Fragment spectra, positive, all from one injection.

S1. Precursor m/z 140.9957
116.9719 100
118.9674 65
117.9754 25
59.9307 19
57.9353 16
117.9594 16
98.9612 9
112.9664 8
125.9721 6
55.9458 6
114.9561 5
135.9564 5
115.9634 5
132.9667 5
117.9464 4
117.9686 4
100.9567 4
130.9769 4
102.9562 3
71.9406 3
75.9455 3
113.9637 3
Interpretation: Likely inorganic or metal-containing ion. It comes off at 12.0 min.

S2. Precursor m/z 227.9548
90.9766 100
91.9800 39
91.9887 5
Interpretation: Likely inorganic or metal-containing ion. This scan alone may not settle the call. It comes off at 11.9 min.

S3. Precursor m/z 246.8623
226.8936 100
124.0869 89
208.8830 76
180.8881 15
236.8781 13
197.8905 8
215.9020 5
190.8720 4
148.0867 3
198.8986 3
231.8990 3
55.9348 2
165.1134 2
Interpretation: Likely inorganic or metal-containing ion. It comes off at 12.0 min.

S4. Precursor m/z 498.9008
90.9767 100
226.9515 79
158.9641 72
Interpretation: Likely salt cluster ion: C7H3O10F6Na6+. It comes off at 11.8 min.

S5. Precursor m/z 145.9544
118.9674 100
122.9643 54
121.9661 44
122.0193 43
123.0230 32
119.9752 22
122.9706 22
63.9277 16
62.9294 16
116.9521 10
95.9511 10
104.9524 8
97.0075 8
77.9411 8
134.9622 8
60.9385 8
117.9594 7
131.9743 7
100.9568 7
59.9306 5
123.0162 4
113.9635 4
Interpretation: Likely inorganic or metal-containing ion. It comes off at 12.0 min.

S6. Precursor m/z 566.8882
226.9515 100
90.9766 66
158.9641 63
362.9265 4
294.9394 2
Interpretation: Likely inorganic or metal-containing ion. It comes off at 11.8 min.

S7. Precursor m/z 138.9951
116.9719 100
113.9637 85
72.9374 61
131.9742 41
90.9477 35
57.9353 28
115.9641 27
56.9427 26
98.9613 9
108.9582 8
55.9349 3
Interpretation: Likely inorganic or metal-containing ion. It comes off at 11.9 min.

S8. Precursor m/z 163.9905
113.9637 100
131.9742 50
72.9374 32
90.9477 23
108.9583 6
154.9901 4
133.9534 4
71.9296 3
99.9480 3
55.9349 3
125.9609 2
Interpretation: Likely inorganic or metal-containing ion. It comes off at 12.0 min.

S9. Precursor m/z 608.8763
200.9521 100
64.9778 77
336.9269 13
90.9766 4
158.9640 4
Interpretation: Likely inorganic or metal-containing ion. It comes off at 11.8 min.

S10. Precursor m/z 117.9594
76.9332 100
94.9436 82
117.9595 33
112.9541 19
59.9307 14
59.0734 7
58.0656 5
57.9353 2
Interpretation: Likely inorganic or metal-containing ion. It comes off at 12.0 min.

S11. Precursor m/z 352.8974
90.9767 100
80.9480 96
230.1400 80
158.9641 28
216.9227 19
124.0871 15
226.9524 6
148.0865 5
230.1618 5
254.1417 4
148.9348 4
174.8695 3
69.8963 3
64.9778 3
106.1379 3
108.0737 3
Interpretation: Likely inorganic or metal-containing ion. It comes off at 11.8 min.

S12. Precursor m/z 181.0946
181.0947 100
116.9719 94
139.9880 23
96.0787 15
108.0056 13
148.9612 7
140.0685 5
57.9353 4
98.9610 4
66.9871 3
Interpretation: Tentative composition C7H14N2NaO2+. It comes off at 11.9 min.

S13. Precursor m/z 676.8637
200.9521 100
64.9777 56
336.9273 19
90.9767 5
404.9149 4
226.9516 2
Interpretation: Likely inorganic or metal-containing ion. It comes off at 11.9 min.

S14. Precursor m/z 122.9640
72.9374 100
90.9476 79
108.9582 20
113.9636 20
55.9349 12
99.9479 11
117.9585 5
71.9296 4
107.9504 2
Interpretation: Likely inorganic or metal-containing ion. It comes off at 12.0 min.

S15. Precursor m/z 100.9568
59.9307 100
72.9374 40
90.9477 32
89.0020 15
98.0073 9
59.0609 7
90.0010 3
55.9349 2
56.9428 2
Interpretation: Likely inorganic or metal-containing ion. It comes off at 12.0 min.

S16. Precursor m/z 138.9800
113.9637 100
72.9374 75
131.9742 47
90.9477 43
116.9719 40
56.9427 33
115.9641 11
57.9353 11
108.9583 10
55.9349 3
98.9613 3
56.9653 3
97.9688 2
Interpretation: Likely inorganic or metal-containing ion. It comes off at 12.0 min.

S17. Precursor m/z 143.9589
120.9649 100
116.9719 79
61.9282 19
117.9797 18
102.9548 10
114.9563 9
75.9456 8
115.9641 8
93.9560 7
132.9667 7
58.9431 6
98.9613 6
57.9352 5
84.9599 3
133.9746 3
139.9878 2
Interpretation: Likely inorganic or metal-containing ion. It comes off at 11.9 min.

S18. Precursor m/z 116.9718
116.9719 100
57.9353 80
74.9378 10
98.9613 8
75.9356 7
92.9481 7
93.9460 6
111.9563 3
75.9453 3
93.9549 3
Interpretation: Likely inorganic or metal-containing ion. It comes off at 12.0 min.

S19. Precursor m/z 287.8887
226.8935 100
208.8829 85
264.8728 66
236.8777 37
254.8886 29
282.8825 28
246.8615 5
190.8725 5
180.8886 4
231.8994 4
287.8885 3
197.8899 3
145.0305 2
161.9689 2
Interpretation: Likely inorganic or metal-containing ion. It comes off at 12.0 min.

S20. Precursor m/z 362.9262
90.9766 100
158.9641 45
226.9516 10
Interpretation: Likely salt cluster ion: C5H5O10Na6+. It comes off at 11.9 min.

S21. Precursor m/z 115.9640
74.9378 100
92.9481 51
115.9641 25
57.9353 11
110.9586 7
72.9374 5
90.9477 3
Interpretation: Likely inorganic or metal-containing ion. It comes off at 12.0 min.

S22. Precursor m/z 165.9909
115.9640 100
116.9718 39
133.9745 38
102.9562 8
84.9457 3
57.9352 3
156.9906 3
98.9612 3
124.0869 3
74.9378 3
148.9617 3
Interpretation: Likely inorganic or metal-containing ion. It comes off at 12.0 min.

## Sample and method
Source given for the study: environmental samples
MS platform: Q Exactive
Preparation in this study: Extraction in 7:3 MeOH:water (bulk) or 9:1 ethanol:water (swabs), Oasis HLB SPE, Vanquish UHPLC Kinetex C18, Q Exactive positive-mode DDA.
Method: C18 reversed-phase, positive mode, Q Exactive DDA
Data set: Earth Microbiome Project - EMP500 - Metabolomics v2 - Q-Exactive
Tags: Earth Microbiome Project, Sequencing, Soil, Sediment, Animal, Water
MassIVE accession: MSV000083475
